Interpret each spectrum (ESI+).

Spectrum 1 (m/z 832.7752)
74.001 19
77.882 22
291.196 27 C18H27O3+
319.119 28
328.893 25
348.290 26 C22H38NO2+
363.959 28
410.009 23
549.488 72 C35H65O4+
575.500 100 C37H67O4+
Annotation?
Ion formula probably C53H102NO5+.

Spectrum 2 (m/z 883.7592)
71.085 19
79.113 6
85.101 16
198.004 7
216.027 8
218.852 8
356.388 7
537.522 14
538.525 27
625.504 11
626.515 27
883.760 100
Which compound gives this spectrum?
Ion formula probably C55H102NaO6+. What was isolated is the M+2 isotope of that ion.

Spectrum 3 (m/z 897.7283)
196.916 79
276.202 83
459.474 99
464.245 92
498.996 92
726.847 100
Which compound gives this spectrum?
Composition C55H102KO6+; not identified further. This ion alone may not settle the call. Much of the strong signal is not assigned to this ion.

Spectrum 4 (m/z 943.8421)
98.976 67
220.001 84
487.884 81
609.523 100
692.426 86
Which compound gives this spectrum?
Composition C59H111N2O6+; not identified further. This ion alone may not settle the call. Much of the strong signal is not assigned to this ion.

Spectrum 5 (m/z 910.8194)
71.085 93 C5H11+
85.101 60 C6H13+
207.871 41
253.721 42
540.492 48
563.537 100 C37H71O3+
Which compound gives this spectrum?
Ion formula probably C59H108NO5+. This ion alone may not settle the call.

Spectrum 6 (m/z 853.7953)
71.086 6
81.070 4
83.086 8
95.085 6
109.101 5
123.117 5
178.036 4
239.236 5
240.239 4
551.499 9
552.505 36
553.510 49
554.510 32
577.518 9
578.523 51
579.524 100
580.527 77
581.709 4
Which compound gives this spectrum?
Ion formula probably C52H105N2O6+. This ion alone may not settle the call.

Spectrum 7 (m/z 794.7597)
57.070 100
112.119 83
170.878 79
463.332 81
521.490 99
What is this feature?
Composition C50H100NO5+; not identified further. Much of the strong signal is not assigned to this ion.

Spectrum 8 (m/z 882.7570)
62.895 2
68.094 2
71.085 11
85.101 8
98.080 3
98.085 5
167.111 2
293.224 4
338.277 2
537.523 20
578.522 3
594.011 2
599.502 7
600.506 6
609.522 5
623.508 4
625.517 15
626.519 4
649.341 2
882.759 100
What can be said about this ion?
Ion formula probably C55H102NaO6+.

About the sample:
Species: Homo sapiens
Instrument: Thermo Q Exactive Orbitrap
Preparation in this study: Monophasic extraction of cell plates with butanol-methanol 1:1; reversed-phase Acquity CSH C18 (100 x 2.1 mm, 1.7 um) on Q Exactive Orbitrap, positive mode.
Material: prostate cancer cells
Genotype: empty vector control
Strain: CWR22res
Extract: butanol-methanol 1:1
Run details: condition: CWR22res_EV
Data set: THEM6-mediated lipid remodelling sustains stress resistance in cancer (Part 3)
